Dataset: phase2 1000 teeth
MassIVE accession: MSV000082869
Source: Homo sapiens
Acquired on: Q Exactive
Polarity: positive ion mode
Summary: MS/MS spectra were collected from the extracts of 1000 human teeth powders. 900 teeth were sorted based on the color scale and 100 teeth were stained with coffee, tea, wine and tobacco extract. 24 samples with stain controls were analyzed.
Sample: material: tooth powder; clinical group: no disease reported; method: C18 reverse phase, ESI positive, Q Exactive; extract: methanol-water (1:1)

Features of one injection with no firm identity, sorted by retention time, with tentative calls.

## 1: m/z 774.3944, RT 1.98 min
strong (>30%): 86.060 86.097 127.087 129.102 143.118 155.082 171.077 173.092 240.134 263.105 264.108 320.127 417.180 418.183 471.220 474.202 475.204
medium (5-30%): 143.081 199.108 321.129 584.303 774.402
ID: By mass alone: 173.092 C7H13N2O3+, 171.077 C7H11N2O3+, 155.082 C7H11N2O2+, 143.118 C7H15N2O+, 143.081 C6H11N2O2+, 129.102 C6H13N2O+, 127.087 C6H11N2O+, 86.097 C5H12N+, 86.060 C4H8NO+.

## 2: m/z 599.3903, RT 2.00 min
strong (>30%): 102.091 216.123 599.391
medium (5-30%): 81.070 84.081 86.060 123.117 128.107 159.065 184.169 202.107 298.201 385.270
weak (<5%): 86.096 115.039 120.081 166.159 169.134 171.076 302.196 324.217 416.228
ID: Tentative formulas, best first: C31H55N2O9+ (100% of fragment height). By mass alone: 128.107 C7H14NO+, 123.117 C9H15+, 102.091 C5H12NO+, 86.060 C4H8NO+, 84.081 C5H10N+, 81.070 C6H9+.

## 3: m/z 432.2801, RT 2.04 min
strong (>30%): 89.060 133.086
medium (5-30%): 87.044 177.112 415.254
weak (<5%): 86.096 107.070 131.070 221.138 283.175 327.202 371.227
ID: Likely Nonaethylene glycol, OCCOCCOCCOCCOCCOCCOCCOCCOCCO (C18H38O10, [M+NH4]+). Class: Organooxygen compounds.
Assigned peaks: 87.044 C4H7O2+; 89.060 C4H9O2+ from *CCOCCO; 133.086 C6H13O3+ from *CCOCCOCCO; 177.112 C8H17O4+ from *CCOCCOCCOCCO; 415.254 C18H39O10+ (loss of NH3)
Possible structures for C18H38O10 [M+NH4]+ (probability): Nonaethylene glycol, OCCOCCOCCOCCOCCOCCOCCOCCOCCO, p=88%; none of these, p=12%

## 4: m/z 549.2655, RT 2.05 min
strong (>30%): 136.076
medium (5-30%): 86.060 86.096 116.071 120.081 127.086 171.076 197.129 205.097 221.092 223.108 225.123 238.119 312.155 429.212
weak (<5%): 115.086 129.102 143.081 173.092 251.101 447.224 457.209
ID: Tentative composition C25H37N6O8+.
Assigned peaks: 86.060 C4H8NO+; 86.096 C5H12N+; 115.086 C5H11N2O+; 116.071 C5H10NO2+; 120.081 C8H10N+; 127.086 C6H11N2O+; 129.102 C6H13N2O+; 136.076 C8H10NO+; 143.081 C6H11N2O2+; 171.076 C7H11N2O3+; 173.092 C7H13N2O3+; 197.129 C10H17N2O2+; 205.097 C11H13N2O2+; 221.092 C11H13N2O3+; 223.108 C11H15N2O3+; 225.123 C11H17N2O3+; 238.119 C11H16N3O3+; 312.155 C14H22N3O5+; 429.212 C22H29N4O5+; 447.224 C22H31N4O6+; 457.209 C23H29N4O6+ (loss of C2H8N2O2)

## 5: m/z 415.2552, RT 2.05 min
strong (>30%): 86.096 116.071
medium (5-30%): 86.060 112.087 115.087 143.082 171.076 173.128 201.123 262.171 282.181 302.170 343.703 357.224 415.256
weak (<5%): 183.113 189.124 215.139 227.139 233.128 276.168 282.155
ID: C19H35N4O6+; most likely C19H34N4O6 as [M+H]+. No structure assigned.
Assigned peaks: 86.060 C4H8NO+; 86.096 C5H12N+; 112.087 C5H10N3+; 115.087 C5H11N2O+; 116.071 C5H10NO2+; 143.082 C6H11N2O2+; 171.076 C7H11N2O3+; 173.128 C8H17N2O2+; 201.123 C9H17N2O3+; 282.181 C14H24N3O3+; 302.170 C13H24N3O5+; 357.224 C17H31N3O5+•; 415.256 C19H35N4O6+ (precursor)

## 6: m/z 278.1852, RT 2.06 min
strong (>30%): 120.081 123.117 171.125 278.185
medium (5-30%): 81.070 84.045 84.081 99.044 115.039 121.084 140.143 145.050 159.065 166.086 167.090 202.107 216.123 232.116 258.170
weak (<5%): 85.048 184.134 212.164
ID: Tentative formulas, best first: C15H24N3O2+ (60% of fragment height). By mass alone: 140.143 C9H18N+, 123.117 C9H15+, 120.081 C8H10N+, 99.044 C5H7O2+, 84.081 C5H10N+, 84.045 C4H6NO+, 81.070 C6H9+.

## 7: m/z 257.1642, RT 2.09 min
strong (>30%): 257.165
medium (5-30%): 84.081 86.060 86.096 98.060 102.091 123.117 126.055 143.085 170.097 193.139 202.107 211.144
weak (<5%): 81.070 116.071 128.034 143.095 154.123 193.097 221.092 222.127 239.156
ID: Tentative composition C16H21N2O+. This ion alone may not settle the call.
Assigned peaks: 81.070 C6H9+; 84.081 C5H10N+; 86.060 C4H8NO+; 86.096 C5H12N+; 98.060 C5H8NO+; 102.091 C5H12NO+; 123.117 C9H15+; 143.085 C11H11+; 154.123 C9H16NO+; 170.097 C12H12N+ (loss of C4H9NO); 222.127 C16H16N+ (loss of H2O + NH3); 257.165 C16H21N2O+ (precursor)

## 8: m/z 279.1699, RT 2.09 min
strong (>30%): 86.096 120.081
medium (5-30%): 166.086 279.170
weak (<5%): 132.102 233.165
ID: [M+H]+ of C15H22N2O3; a weak lead is H-Phe-Leu-OH, CC(C)CC(NC(=O)C(N)Cc1ccccc1)C(=O)O or something close to it. Class: Carboxylic acids and derivatives.
Assigned peaks: 86.096 C5H12N+; 120.081 C8H10N+; 166.086 C9H12NO2+; 279.170 C15H23N2O3+ (precursor)

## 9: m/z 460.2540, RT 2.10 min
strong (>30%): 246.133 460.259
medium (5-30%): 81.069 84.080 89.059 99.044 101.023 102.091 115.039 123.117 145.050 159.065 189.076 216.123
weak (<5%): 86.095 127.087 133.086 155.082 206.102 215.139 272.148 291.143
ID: C22H38NO9+; most likely C22H37NO9 as [M+H]+. No structure assigned.
Assigned peaks: 81.069 C6H9+; 84.080 C5H10N+; 89.059 C4H9O2+; 99.044 C5H7O2+; 101.023 C4H5O3+; 102.091 C5H12NO+; 115.039 C5H7O3+; 123.117 C9H15+; 145.050 C6H9O4+; 159.065 C7H11O4+; 189.076 C8H13O5+; 216.123 C10H18NO4+; 246.133 C11H20NO5+; 272.148 C13H22NO5+; 460.259 C22H38NO9+ (precursor)
Possible structures for C22H37NO9 [M+H]+ (probability): COC(=O)CCC(=O)OC1CC(C)(C)N(CCOC(=O)CCC(=O)OCCO)C(C)(C)C1 (in silico), p=20%; none of these, p=80%

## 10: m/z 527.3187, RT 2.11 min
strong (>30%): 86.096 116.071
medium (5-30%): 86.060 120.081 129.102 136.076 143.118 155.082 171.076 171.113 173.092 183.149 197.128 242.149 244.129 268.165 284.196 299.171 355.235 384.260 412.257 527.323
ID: Tentative composition C24H43N6O7+.
Assigned peaks: 86.060 C4H8NO+; 86.096 C5H12N+; 116.071 C5H10NO2+; 120.081 C8H10N+; 129.102 C6H13N2O+; 136.076 C8H10NO+; 143.118 C7H15N2O+; 155.082 C7H11N2O2+; 171.076 C7H11N2O3+; 171.113 C8H15N2O2+; 173.092 C7H13N2O3+; 183.149 C10H19N2O+; 197.128 C10H17N2O2+; 242.149 C11H20N3O3+; 244.129 C10H18N3O4+; 268.165 C13H22N3O3+; 284.196 C14H26N3O3+; 299.171 C13H23N4O4+; 355.235 C17H31N4O4+; 384.260 C18H34N5O4+; 527.323 C24H43N6O7+ (precursor)

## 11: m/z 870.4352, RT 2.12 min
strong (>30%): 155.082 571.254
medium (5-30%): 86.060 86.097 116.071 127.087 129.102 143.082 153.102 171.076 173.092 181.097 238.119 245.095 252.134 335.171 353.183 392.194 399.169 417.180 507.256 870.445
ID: By mass alone: 171.076 C7H11N2O3+, 155.082 C7H11N2O2+, 153.102 C8H13N2O+, 143.082 C6H11N2O2+, 129.102 C6H13N2O+, 127.087 C6H11N2O+, 116.071 C5H10NO2+, 86.097 C5H12N+, 86.060 C4H8NO+.

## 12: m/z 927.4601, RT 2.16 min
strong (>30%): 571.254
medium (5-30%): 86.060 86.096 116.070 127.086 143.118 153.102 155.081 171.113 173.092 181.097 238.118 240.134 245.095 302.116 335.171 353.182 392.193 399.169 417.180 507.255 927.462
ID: By mass alone: 173.092 C7H13N2O3+, 171.113 C8H15N2O2+, 155.081 C7H11N2O2+, 153.102 C8H13N2O+, 143.118 C7H15N2O+, 127.086 C6H11N2O+, 116.070 C5H10NO2+, 86.096 C5H12N+, 86.060 C4H8NO+.

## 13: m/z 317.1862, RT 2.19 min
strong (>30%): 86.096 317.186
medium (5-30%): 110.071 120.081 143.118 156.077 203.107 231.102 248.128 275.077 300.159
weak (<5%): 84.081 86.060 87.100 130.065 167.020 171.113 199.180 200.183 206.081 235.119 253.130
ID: Tentative formulas, best first: C18H25N2O3+ (65% of fragment height). Precursor loses NH3 to 300.159. By mass alone: 171.113 C8H15N2O2+, 143.118 C7H15N2O+, 120.081 C8H10N+, 110.071 C5H8N3+, 86.096 C5H12N+, 86.060 C4H8NO+, 84.081 C5H10N+.

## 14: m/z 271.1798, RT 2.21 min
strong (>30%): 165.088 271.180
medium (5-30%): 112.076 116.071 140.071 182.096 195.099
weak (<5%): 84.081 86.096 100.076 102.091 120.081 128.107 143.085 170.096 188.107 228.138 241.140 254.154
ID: Tentative composition C17H23N2O+. This ion alone may not settle the call.

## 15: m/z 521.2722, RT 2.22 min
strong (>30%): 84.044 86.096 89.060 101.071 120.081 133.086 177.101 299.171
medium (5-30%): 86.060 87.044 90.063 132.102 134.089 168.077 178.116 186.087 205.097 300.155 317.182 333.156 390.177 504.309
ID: [M+H]+ of C24H36N6O7; a weak lead is CC(C)CC(NC(=O)C(Cc1ccccc1)NC(=O)CNC(=O)C(CCC(N)=O)NC(=O)CN)C(=O)O or something close to it. Class: Polypeptides.
Assigned peaks: 84.044 C4H6NO+; 86.060 C4H8NO+; 86.096 C5H12N+; 87.044 C4H7O2+; 101.071 C4H9N2O+; 120.081 C8H10N+; 132.102 C6H14NO2+; 168.077 C7H10N3O2+; 177.101 C10H13N2O+; 186.087 C7H12N3O3+; 205.097 C11H13N2O2+; 299.171 C13H23N4O4+; 300.155 C13H22N3O5+; 317.182 C13H25N4O5+; 333.156 C16H21N4O4+; 390.177 C18H24N5O5+

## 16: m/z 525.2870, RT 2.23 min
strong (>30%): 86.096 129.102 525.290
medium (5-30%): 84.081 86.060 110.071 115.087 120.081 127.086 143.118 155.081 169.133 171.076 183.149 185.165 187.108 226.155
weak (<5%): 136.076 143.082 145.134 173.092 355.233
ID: By mass alone: 173.092 C7H13N2O3+, 171.076 C7H11N2O3+, 169.133 C9H17N2O+, 155.081 C7H11N2O2+, 145.134 C7H17N2O+, 143.118 C7H15N2O+, 136.076 C8H10NO+, 129.102 C6H13N2O+, 127.086 C6H11N2O+, 120.081 C8H10N+, 115.087 C5H11N2O+, 110.071 C5H8N3+, 86.096 C5H12N+, 86.060 C4H8NO+, 84.081 C5H10N+.

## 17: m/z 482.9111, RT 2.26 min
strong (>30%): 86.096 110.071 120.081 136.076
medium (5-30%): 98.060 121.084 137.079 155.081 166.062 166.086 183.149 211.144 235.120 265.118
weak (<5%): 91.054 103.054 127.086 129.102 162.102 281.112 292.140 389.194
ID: By mass alone: 155.081 C7H11N2O2+, 136.076 C8H10NO+, 120.081 C8H10N+, 110.071 C5H8N3+, 98.060 C5H8NO+, 86.096 C5H12N+.

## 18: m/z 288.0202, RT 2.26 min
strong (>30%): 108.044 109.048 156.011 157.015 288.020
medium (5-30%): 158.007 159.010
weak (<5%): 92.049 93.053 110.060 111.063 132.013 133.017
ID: Likely Cc1onc(NS(=O)(=O)c2ccc(N)cc2)c1Cl (C10H10ClN3O3S, [M+H]+).
Assigned peaks: 108.044 C6H6NO+; 156.011 C6H6NO2S+ from *S(=O)(=O)c1ccc(N)cc1; 159.010 C6H7O3S+; 288.020 C10H11ClN3O3S+ (precursor)
Possible structures for C10H10ClN3O3S [M+H]+ (probability): Cc1onc(NS(=O)(=O)c2ccc(N)cc2)c1Cl, p=73%; none of these, p=27%

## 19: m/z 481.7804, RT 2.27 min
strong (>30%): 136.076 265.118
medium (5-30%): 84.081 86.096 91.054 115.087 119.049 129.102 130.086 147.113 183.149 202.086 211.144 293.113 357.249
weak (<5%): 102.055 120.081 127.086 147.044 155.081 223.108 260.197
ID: By mass alone: 147.113 C6H15N2O2+, 136.076 C8H10NO+, 130.086 C6H12NO2+, 129.102 C6H13N2O+, 115.087 C5H11N2O+, 91.054 C7H7+, 86.096 C5H12N+, 84.081 C5H10N+.

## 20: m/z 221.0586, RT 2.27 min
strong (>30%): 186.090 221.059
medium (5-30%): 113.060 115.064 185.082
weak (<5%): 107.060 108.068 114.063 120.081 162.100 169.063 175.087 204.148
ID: Tentative composition C10H10ClN4+.
Assigned peaks: 120.081 C8H10N+; 185.082 C10H9N4+ (loss of HCl); 186.090 C10H10N4+•; 221.059 C10H10ClN4+ (precursor)
Possible structures for C10H9ClN4 [M+H]+ (probability): 4-N-(6-chloropyridazin-3-yl)benzene-1,4-diamine, Nc1ccc(Nc2ccc(Cl)nn2)cc1, p=12%; Nc1ccc(Nc2nccc(Cl)n2)cc1 (in silico), p=3%; none of these, p=85%

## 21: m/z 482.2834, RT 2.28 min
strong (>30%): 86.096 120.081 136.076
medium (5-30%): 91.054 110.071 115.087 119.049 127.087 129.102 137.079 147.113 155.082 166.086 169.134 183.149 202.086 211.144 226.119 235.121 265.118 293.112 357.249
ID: By mass alone: 169.134 C9H17N2O+, 155.082 C7H11N2O2+, 147.113 C6H15N2O2+, 136.076 C8H10NO+, 129.102 C6H13N2O+, 127.087 C6H11N2O+, 120.081 C8H10N+, 115.087 C5H11N2O+, 110.071 C5H8N3+, 91.054 C7H7+, 86.096 C5H12N+.

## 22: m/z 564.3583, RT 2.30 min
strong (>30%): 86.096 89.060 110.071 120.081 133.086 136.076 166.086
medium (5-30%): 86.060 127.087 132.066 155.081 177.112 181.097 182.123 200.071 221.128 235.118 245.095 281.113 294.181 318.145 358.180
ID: Ion formula C24H54NO13+; adduct and structure open. Class: Organooxygen compounds. A better scan would help confirm this.
Assigned peaks: 89.060 C4H9O2+; 133.086 C6H13O3+; 166.086 C9H12NO2+; 177.112 C8H17O4+; 200.071 C12H10NO2+; 235.118 C10H19O6+; 245.095 C18H13O+; 294.181 C17H26O4+•
